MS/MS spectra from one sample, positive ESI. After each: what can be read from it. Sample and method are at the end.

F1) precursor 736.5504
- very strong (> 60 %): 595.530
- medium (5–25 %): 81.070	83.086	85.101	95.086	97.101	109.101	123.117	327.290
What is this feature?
Losses from the precursor: C2H8NO4P to 595.530. Formula candidates: C39H79NO9P+, score 0.59; C46H74NO6+, score 0.40. If right, neutral C39H78NO9P, [M+H]+. Assuming C39H79NO9P+: main product ions: 595.530 C37H71O5+, 327.290 C20H39O3+, 123.117 C9H15+, 109.101 C8H13+, 97.101 C7H13+, 95.086 C7H11+, 85.101 C6H13+, 83.086 C6H11+, 81.070 C6H9+. Eluted at 4.6 min.

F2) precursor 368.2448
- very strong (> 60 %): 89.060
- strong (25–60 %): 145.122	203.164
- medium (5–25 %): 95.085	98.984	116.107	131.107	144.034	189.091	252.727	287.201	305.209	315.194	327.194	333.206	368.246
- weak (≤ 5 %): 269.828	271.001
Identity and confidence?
Ion formula probably C20H34NO5+. A better scan would help confirm this. (p = 0.77). Eluted at 4.6 min.
Peaks: 368.246 = C20H34NO5+ precursor; 333.206 = C20H29O4+; 287.201 = C19H27O2+; 203.164 = C11H23O3+; 189.091 = C12H13O2+; 145.122 = C8H17O2+; 131.107 = C7H15O2+; 116.107 = C6H14NO+; 95.085 = C7H11+

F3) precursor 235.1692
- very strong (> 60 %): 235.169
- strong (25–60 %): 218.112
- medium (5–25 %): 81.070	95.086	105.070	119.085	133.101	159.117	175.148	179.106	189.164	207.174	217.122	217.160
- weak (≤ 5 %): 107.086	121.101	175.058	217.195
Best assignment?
Composition C15H23O2+; not identified further. (p = 1.00). Eluted at 4.6 min.
Peaks: 235.169 = C15H23O2+ precursor; 217.160 = C15H21O+; 207.174 = C14H23O+; 189.164 = C14H21+; 179.106 = C11H15O2+; 175.148 = C13H19+; 159.117 = C12H15+; 133.101 = C10H13+; 121.101 = C9H13+; 119.085 = C9H11+; 107.086 = C8H11+; 105.070 = C8H9+; 95.086 = C7H11+; 81.070 = C6H9+
Chance of each structure for C15H22O2 [M+H]+: Polygodial, CC1(C)CCCC2(C)C(C=O)C(C=O)=CCC12, p=26%; Valerenic acid, CC(=CC1CCC(C)C2CCC(C)=C12)C(=O)O, p=13%; not listed, p=61%

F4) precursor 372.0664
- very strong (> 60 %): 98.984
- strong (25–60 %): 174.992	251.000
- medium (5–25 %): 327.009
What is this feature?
Losses from the precursor: C2H7N to 327.009. Formula candidates: C9H20NNaO11P+, score 0.36. Eluted at 4.7 min.

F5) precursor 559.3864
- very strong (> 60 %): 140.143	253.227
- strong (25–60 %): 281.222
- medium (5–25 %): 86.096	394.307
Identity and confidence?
Ion C31H51N4O5+, likely [M+H]+ of C31H50N4O5; structure open. (p = 0.73). Eluted at 4.7 min.
Peaks: 394.307 = C22H40N3O3+; 281.222 = C16H29N2O2+; 253.227 = C15H29N2O+; 140.143 = C9H18N+; 86.096 = C5H12N+
Chance of each structure for C31H50N4O5 [M+H]+: CC1CN(C(C)CO)C(=O)Cc2cc(NC(=O)NC3CCCCC3)cc(O)c2OC1CN(C)CC1CCCCC1 (in silico), p=12%; CC1(C)CC(OC(=O)c2cnc(COC3CCC(C(=O)OC4CC(C)(C)NC(C)(C)C4)CC3)nc2)CC(C)(C)N1, p=7%; not listed, p=81%

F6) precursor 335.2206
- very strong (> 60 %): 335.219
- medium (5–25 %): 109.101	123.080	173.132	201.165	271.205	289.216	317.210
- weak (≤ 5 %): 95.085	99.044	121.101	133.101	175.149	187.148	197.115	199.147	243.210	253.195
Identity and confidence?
Losses from the precursor: H2O to 317.210, CH2O2 to 289.216, CH2O2 + H2O to 271.205. Small ions: 173.132 C13H17+, 133.101 C10H13+, 123.080 C8H11O+, 121.101 C9H13+, 109.101 C8H13+, 95.085 C7H11+. Eluted at 4.7 min.

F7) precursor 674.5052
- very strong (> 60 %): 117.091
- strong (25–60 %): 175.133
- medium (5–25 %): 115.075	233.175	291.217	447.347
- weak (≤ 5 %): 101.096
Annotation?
Likely PPG (11), CC(O)COC(C)COC(C)COC(C)COC(C)COC(C)COC(C)COC(C)COC(C)COC(C)COC(C)CO (C33H68O12, [M+NH4]+). (p = 0.71). Eluted at 4.7 min.
Peaks: 291.217 = C15H31O5+; 233.175 = C12H25O4+; 175.133 = C9H19O3+; 117.091 = C6H13O2+; 115.075 = C6H11O2+; 101.096 = C6H13O+
Chance of each structure for C33H68O12 [M+NH4]+: PPG (11), CC(O)COC(C)COC(C)COC(C)COC(C)COC(C)COC(C)COC(C)COC(C)COC(C)COC(C)CO, p=71%; not listed, p=29%

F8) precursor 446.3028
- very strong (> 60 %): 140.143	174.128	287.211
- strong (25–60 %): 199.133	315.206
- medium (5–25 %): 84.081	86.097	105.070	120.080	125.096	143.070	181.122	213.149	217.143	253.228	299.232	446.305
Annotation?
Ion formula probably C25H40N3O4+. (p = 0.85). Eluted at 4.8 min.
Peaks: 446.305 = C25H40N3O4+ precursor; 315.206 = C19H27N2O2+; 299.232 = C16H31N2O3+; 287.211 = C18H27N2O+; 253.228 = C15H29N2O+; 217.143 = C11H21O4+; 213.149 = C12H21O3+; 199.133 = C11H19O3+; 181.122 = C11H17O2+; 174.128 = C12H16N+; 143.070 = C7H11O3+; 140.143 = C9H18N+; 125.096 = C8H13O+; 120.080 = C8H10N+; 105.070 = C8H9+; 86.097 = C5H12N+; 84.081 = C5H10N+

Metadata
Organism or sample type: Amycolatopsis
MS platform: Q-Exactive
Preparation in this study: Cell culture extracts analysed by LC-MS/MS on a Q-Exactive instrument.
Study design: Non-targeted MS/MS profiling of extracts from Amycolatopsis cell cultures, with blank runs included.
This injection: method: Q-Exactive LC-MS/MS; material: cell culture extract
Project: Amycolatopsis Extracts
MassIVE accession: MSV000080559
